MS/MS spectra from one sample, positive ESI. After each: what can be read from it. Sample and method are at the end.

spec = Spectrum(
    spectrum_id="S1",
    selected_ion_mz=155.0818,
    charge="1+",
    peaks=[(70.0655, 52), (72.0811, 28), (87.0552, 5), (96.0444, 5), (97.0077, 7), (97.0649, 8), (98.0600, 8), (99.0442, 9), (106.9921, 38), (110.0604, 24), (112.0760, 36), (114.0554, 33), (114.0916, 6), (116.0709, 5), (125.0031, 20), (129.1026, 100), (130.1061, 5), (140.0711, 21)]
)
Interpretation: The ion is C7H11N2O2+. RT 0.6 min.

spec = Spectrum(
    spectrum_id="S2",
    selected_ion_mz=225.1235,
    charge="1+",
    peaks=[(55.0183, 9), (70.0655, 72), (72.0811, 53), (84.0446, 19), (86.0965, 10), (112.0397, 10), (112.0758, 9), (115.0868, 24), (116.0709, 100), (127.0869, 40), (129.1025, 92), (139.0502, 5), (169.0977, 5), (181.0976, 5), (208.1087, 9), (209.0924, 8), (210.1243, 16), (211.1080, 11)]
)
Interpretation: C11H17N2O3+; most likely C11H16N2O3 as [M+H]+. No structure assigned. (p = 0.81). RT 0.7 min.
Peak formulas, by exact mass: 55.0183 = C3H3O+; 70.0655 = C4H8N+; 72.0811 = C4H10N+; 84.0446 = C4H6NO+; 86.0965 = C5H12N+; 112.0397 = C5H6NO2+; 112.0758 = C6H10NO+; 115.0868 = C5H11N2O+; 116.0709 = C5H10NO2+; 127.0869 = C6H11N2O+; 129.1025 = C6H13N2O+; 139.0502 = C6H7N2O2+; 169.0977 = C8H13N2O2+; 181.0976 = C9H13N2O2+; 209.0924 = C10H13N2O3+; 211.1080 = C10H15N2O3+

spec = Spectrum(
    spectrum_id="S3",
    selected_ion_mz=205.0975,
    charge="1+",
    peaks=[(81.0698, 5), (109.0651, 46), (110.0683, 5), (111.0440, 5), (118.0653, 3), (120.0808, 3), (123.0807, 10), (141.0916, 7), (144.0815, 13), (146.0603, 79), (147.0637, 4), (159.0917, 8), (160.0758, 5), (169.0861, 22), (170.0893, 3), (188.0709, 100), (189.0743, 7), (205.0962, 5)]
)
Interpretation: [M+H]+ of C11H12N2O2; a weak lead is Tryptophan, NC(Cc1c[nH]c2ccccc12)C(=O)O or something close to it. Likely class: Indoles and derivatives. (p = 0.50). RT 0.9 min.
Ranked candidates for C11H12N2O2 [M+H]+: Tryptophan, NC(Cc1c[nH]c2ccccc12)C(=O)O (0.41); something else (0.59)
Peak formulas, by exact mass: 81.0698 = C6H9+; 109.0651 = C7H9O+; 111.0440 = C6H7O2+; 123.0807 = C8H11O+; 144.0815 = C10H10N+; 146.0603 = C9H8NO+; 159.0917 = C10H11N2+; 160.0758 = C10H10NO+; 188.0709 = C11H10NO2+; 205.0962 = C11H13N2O2+ (precursor)

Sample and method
Sample origin: Homo sapiens
MS platform: Q Exactive
Material: tooth crown (enamel and dentin)
Treatment: hydrogen peroxide bleaching
Method: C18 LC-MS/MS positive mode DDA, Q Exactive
Project: phase 3 300 human teeth samples
Tags: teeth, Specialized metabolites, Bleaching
